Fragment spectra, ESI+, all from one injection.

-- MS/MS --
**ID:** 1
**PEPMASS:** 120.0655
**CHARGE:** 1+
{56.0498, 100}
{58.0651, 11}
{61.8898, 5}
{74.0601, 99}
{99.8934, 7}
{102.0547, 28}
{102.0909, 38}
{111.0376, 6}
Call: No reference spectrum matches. No formula scored well. Low-mass fragments fit 102.0547 C4H8NO2+, 74.0601 C3H8NO+, 58.0651 C3H8N+, 56.0498 C3H6N+. Retention time: 12.0 min.

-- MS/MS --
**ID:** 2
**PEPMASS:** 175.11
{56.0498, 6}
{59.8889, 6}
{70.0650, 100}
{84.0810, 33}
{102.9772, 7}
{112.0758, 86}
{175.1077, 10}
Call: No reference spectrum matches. No formula scored well. Low-mass fragments fit 56.0498 C3H6N+. Retention time: 11.3 min.

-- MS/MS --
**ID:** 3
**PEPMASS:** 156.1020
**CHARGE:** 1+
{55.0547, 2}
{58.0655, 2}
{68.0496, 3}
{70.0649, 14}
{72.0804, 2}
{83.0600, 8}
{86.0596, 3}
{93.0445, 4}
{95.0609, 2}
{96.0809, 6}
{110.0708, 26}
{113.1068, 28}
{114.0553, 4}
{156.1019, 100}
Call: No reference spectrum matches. No formula scored well. Low-mass fragments fit 114.0553 C5H8NO2+, 96.0809 C6H10N+, 86.0596 C4H8NO+, 83.0600 C4H7N2+, 72.0804 C4H10N+, 70.0649 C4H8N+, 68.0496 C4H6N+, 58.0655 C3H8N+, 55.0547 C4H7+. Often a marker: 70.0649 (proline immonium); isomers are possible. Retention time: 11.3 min.

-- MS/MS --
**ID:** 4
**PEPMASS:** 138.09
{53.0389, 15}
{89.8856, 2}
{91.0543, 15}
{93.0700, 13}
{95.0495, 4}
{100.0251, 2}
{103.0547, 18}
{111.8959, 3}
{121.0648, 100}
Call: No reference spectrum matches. No formula scored well. Low-mass fragments fit 121.0648 C8H9O+, 93.0700 C7H9+, 91.0543 C7H7+, 53.0389 C4H5+. Often a marker: 91.0543 (benzyl or tropylium); isomers are possible. Retention time: 11.3 min.

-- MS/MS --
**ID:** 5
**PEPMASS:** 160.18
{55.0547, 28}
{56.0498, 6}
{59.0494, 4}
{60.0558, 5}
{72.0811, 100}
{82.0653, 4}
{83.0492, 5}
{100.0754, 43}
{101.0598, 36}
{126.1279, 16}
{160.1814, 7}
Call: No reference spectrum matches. No formula scored well. Low-mass fragments fit 72.0811 C4H10N+. Retention time: 12.2 min.

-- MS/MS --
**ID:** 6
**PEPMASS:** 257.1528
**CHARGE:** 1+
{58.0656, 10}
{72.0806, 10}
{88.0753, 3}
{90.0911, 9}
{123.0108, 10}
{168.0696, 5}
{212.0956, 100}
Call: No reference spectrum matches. No formula scored well. Low-mass fragments fit 90.0911 C4H12NO+, 72.0806 C4H10N+, 58.0656 C3H8N+. Retention time: 12.4 min.

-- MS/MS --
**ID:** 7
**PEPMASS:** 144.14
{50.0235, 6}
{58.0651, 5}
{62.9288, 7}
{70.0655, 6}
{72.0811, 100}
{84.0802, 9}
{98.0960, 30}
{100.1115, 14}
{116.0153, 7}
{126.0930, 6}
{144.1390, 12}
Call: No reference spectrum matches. No formula scored well. Low-mass fragments fit 72.0811 C4H10N+, 70.0655 C4H8N+, 58.0651 C3H8N+. Retention time: 12.2 min.

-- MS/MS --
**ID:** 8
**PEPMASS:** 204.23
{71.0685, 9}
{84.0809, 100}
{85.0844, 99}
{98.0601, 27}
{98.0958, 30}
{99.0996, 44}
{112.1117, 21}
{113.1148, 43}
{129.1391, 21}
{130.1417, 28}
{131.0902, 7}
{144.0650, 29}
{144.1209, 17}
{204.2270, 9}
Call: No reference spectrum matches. No formula scored well. Retention time: 11.4 min.

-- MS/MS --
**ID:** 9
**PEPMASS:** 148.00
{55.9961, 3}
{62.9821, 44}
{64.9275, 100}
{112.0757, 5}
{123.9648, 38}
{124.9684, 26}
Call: Reads as inorganic or metal-containing ion. Retention time: 11.7 min.

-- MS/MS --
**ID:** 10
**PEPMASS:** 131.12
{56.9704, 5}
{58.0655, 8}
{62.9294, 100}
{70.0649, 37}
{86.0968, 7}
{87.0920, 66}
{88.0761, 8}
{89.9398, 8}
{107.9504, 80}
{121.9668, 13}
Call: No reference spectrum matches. No formula scored well. Low-mass fragments fit 88.0761 C4H10NO+, 87.0920 C4H11N2+, 86.0968 C5H12N+, 58.0655 C3H8N+. Retention time: 11.5 min.

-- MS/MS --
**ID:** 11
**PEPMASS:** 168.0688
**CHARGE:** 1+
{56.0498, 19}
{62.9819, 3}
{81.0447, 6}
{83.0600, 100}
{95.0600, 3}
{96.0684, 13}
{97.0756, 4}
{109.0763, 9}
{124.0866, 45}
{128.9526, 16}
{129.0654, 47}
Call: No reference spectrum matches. No formula scored well. Retention time: 12.1 min.

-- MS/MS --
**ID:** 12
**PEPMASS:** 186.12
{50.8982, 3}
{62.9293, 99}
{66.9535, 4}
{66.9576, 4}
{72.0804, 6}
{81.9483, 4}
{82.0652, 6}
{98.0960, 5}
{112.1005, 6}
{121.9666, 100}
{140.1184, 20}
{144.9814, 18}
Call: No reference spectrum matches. No formula scored well. Low-mass fragments fit 72.0804 C4H10N+. Retention time: 11.7 min.

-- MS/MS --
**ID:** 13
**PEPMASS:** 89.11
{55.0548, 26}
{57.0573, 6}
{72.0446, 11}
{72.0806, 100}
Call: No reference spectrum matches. No formula scored well. Retention time: 11.4 min.

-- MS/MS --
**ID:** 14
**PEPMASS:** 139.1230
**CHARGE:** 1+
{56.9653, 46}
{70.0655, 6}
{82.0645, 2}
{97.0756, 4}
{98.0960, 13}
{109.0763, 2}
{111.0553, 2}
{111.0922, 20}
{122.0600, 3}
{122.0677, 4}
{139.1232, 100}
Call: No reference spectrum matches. No formula scored well. Low-mass fragments fit 98.0960 C6H12N+, 97.0756 C5H9N2+, 70.0655 C4H8N+. Retention time: 11.3 min.

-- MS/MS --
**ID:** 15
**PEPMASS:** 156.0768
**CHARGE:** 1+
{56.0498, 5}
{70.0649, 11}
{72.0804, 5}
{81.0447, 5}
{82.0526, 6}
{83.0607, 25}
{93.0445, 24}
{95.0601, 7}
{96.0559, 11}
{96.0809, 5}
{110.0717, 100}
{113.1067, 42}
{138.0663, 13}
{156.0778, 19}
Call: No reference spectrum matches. No formula scored well. Low-mass fragments fit 138.0663 C6H8N3O+, 110.0717 C5H8N3+, 96.0559 C4H6N3+, 95.0601 C5H7N2+, 93.0445 C5H5N2+, 83.0607 C4H7N2+, 81.0447 C4H5N2+, 72.0804 C4H10N+, 70.0649 C4H8N+, 56.0498 C3H6N+. Often a marker: 110.0717 (histidine immonium); isomers are possible. Retention time: 11.9 min.

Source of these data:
Species: Homo sapiens
Instrument: Q Exactive
Clinical group: resistant hypertension patients
Method: pHILIC, Q Exactive, positive mode MS/MS
Extract: chloroform/methanol/water (1:3:1)
Material: urine
Smoking: NonSmoker
Project: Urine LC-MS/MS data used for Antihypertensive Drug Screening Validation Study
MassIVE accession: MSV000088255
